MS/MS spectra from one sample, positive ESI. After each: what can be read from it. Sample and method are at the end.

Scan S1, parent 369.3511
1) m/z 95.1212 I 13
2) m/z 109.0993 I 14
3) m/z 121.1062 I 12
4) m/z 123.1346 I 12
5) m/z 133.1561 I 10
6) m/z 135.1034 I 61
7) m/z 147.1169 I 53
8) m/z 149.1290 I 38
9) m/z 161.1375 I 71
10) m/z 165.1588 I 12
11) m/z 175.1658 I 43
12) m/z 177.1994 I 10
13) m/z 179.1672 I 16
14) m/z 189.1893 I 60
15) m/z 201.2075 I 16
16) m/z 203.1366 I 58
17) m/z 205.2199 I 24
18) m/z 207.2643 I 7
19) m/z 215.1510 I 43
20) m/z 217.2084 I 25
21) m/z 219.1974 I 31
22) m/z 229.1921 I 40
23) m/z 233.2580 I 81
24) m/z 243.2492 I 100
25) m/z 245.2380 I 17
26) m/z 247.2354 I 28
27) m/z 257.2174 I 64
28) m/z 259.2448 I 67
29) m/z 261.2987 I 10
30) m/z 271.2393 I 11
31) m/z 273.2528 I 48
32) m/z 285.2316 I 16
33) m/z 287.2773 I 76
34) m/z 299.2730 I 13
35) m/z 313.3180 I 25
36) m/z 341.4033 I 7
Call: Ion formula probably C27H45+. This scan alone may not settle the call. Much of the strong signal is not assigned to this ion. Eluted at 27.9 min.

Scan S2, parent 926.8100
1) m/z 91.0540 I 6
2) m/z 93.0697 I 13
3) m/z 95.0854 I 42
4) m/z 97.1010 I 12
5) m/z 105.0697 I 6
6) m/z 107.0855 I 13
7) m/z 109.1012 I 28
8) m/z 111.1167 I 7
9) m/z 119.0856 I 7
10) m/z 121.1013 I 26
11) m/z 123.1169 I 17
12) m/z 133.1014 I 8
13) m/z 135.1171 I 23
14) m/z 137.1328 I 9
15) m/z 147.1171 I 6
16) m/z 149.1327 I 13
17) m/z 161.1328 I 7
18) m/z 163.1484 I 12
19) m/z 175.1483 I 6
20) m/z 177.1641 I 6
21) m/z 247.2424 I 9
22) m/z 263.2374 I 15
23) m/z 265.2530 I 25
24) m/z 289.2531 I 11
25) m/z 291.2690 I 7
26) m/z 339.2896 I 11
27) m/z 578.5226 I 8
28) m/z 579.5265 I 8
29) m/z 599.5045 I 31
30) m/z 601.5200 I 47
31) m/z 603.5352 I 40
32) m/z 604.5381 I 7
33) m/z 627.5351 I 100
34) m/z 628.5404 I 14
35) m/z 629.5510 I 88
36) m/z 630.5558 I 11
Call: Ion formula probably C59H108NO6+. Eluted at 27.8 min.
Peaks: 91.0540 C7H7+ | 93.0697 C7H9+ | 95.0854 C7H11+ | 97.1010 C7H13+ | 105.0697 C8H9+ | 107.0855 C8H11+ | 109.1012 C8H13+ | 111.1167 C8H15+ | 119.0856 C9H11+ | 121.1013 C9H13+ | 123.1169 C9H15+ | 133.1014 C10H13+ | 135.1171 C10H15+ | 137.1328 C10H17+ | 147.1171 C11H15+ | 149.1327 C11H17+ | 161.1328 C12H17+ | 163.1484 C12H19+ | 175.1483 C13H19+ | 177.1641 C13H21+ | 247.2424 C18H31+ | 263.2374 C18H31O+ | 265.2530 C18H33O+ | 289.2531 C20H33O+ | 291.2690 C20H35O+ | 339.2896 C21H39O3+ | 599.5045 C39H67O4+ | 601.5200 C39H69O4+ | 603.5352 C39H71O4+ | 627.5351 C41H71O4+ | 629.5510 C41H73O4+

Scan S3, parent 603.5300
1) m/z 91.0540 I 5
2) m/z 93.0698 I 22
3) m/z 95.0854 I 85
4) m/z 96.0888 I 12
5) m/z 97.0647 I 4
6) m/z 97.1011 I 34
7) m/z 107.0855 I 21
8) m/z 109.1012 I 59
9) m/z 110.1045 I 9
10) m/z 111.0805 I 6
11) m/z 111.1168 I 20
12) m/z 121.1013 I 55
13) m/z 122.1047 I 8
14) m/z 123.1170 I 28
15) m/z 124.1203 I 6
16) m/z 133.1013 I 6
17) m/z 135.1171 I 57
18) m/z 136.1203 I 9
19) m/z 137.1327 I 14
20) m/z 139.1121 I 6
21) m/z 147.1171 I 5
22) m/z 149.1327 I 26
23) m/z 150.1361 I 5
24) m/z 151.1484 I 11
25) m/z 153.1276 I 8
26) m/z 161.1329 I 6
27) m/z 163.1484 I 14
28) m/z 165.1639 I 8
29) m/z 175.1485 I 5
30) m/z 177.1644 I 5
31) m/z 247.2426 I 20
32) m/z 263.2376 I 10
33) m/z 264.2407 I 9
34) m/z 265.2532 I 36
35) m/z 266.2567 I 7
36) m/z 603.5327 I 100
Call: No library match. Ranked ion formulas (unconfirmed): C34H71N2O6+ 0.60. Under C34H71N2O6+: fragments: 265.2532 C18H33O+, 263.2376 C18H31O+, 247.2426 C18H31+, 177.1644 C13H21+, 175.1485 C13H19+, 165.1639 C12H21+, 163.1484 C12H19+, 161.1329 C12H17+, 153.1276 C10H17O+, 151.1484 C11H19+, 149.1327 C11H17+, 147.1171 C11H15+, 139.1121 C9H15O+, 137.1327 C10H17+, 135.1171 C10H15+, 133.1013 C10H13+, 123.1170 C9H15+, 121.1013 C9H13+, 111.1168 C8H15+, 111.0805 C7H11O+, 109.1012 C8H13+, 107.0855 C8H11+, 97.1011 C7H13+, 97.0647 C6H9O+, 95.0854 C7H11+, 93.0698 C7H9+, 91.0540 C7H7+. Eluted at 27.8 min.

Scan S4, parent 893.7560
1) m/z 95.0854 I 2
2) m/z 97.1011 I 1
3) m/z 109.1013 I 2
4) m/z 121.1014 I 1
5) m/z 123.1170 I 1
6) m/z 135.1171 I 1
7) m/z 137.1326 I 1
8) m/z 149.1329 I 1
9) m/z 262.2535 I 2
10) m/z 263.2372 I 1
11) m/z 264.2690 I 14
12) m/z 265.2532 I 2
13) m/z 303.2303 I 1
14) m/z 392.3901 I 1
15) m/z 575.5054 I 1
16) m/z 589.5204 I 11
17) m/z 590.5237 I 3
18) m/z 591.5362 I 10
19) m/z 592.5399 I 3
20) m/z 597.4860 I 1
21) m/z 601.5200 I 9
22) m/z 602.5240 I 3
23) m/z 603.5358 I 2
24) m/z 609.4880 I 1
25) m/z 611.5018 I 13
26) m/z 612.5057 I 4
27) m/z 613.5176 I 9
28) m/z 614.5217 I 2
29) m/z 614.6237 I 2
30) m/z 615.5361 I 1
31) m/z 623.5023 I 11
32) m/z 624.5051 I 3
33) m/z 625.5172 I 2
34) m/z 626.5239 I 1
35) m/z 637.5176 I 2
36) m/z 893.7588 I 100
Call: Ion formula C56H102NaO6+; adduct and structure open. Likely class: Glycerolipids. Eluted at 28.0 min.
Peaks: 95.0854 C7H11+ | 97.1011 C7H13+ | 109.1013 C8H13+ | 121.1014 C9H13+ | 123.1170 C9H15+ | 135.1171 C10H15+ | 137.1326 C10H17+ | 149.1329 C11H17+ | 263.2372 C18H31O+ | 265.2532 C18H33O+ | 303.2303 C18H32NaO2+ | 575.5054 C37H67O4+ | 589.5204 C38H69O4+ | 591.5362 C38H71O4+ | 609.4880 C38H66NaO4+ | 623.5023 C39H68NaO4+ | 637.5176 C40H70NaO4+ | 893.7588 C56H102NaO6+ precursor

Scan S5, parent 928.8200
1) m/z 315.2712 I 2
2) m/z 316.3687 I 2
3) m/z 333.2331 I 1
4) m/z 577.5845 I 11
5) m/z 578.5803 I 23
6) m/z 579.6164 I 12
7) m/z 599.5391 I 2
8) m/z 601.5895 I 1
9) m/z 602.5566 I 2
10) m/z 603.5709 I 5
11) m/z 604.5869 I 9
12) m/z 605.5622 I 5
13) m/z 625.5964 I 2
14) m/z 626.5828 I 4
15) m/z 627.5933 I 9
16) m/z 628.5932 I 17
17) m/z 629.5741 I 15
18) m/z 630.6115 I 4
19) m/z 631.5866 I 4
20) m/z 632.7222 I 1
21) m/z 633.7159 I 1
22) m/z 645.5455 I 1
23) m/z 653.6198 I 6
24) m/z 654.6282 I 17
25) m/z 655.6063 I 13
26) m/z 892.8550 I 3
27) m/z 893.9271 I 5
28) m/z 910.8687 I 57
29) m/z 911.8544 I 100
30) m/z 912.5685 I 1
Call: Ion formula probably C59H108NO6+. The selected precursor is its M+2 isotope peak. Eluted at 28.0 min.

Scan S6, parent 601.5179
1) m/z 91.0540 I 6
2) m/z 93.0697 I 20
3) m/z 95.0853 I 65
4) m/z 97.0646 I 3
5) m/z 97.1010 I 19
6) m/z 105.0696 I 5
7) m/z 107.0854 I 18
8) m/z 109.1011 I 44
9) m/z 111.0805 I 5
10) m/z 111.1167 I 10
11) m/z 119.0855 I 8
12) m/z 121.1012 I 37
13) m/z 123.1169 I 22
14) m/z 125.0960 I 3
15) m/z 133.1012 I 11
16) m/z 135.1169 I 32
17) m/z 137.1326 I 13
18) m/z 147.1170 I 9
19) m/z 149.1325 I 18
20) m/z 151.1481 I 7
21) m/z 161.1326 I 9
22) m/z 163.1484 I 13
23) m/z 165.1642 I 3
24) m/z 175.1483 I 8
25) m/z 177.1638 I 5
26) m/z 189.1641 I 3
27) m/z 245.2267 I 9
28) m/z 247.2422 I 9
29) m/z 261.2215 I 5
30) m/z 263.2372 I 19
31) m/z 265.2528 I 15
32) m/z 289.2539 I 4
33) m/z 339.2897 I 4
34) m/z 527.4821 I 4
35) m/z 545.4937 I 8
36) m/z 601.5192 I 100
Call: Ion C39H69O4+, likely [M+H-H2O]+ of C39H70O5; structure open. Eluted at 27.9 min.
Peaks: 91.0540 C7H7+ | 93.0697 C7H9+ | 95.0853 C7H11+ | 97.0646 C6H9O+ | 97.1010 C7H13+ | 105.0696 C8H9+ | 107.0854 C8H11+ | 109.1011 C8H13+ | 111.0805 C7H11O+ | 111.1167 C8H15+ | 119.0855 C9H11+ | 121.1012 C9H13+ | 123.1169 C9H15+ | 125.0960 C8H13O+ | 133.1012 C10H13+ | 135.1169 C10H15+ | 137.1326 C10H17+ | 147.1170 C11H15+ | 149.1325 C11H17+ | 151.1481 C11H19+ | 161.1326 C12H17+ | 163.1484 C12H19+ | 165.1642 C12H21+ | 175.1483 C13H19+ | 177.1638 C13H21+ | 189.1641 C14H21+ | 245.2267 C18H29+ | 247.2422 C18H31+ | 261.2215 C18H29O+ | 263.2372 C18H31O+ | 265.2528 C18H33O+ | 289.2539 C20H33O+ | 339.2897 C21H39O3+ | 527.4821 C36H63O2+ (C3H6O2 lost) | 545.4937 C36H65O3+ (C3H4O lost) | 601.5192 C39H69O4+ precursor

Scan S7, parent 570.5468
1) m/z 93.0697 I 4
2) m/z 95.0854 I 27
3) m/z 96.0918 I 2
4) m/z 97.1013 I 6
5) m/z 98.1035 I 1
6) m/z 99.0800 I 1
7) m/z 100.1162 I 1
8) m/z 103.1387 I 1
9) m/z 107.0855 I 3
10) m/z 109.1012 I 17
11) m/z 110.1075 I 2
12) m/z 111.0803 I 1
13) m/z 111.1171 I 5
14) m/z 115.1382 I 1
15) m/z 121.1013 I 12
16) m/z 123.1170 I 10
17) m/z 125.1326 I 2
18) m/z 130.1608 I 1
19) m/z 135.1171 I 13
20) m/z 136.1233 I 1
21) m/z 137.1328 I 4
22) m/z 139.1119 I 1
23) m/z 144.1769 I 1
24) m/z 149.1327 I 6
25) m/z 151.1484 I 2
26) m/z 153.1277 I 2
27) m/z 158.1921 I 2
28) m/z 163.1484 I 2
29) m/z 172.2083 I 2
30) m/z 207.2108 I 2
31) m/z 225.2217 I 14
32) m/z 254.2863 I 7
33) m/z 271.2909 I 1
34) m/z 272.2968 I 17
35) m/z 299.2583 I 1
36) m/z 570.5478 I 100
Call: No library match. No formula scored well. Fragments with one fitting formula: 163.1484 C12H19+, 153.1277 C10H17O+, 151.1484 C11H19+, 149.1327 C11H17+, 137.1328 C10H17+, 135.1171 C10H15+, 125.1326 C9H17+, 123.1170 C9H15+, 121.1013 C9H13+, 111.1171 C8H15+, 109.1012 C8H13+, 107.0855 C8H11+, 97.1013 C7H13+, 95.0854 C7H11+, 93.0697 C7H9+. Eluted at 27.7 min.

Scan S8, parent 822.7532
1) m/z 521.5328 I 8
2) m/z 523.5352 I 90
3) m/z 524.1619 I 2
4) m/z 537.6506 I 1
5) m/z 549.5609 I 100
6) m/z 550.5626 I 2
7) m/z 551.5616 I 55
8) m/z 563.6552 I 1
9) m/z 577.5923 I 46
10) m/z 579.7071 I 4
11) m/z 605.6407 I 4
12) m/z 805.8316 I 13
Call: Ion formula probably C51H100NO6+. Eluted at 27.9 min.
Peaks: 549.5609 C37H73O2+ | 577.5923 C39H77O2+

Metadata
Instrument: LTQ Velos ETD
Method: LC-MS/MS lipidomics, positive mode
Run type: pooled QC
Data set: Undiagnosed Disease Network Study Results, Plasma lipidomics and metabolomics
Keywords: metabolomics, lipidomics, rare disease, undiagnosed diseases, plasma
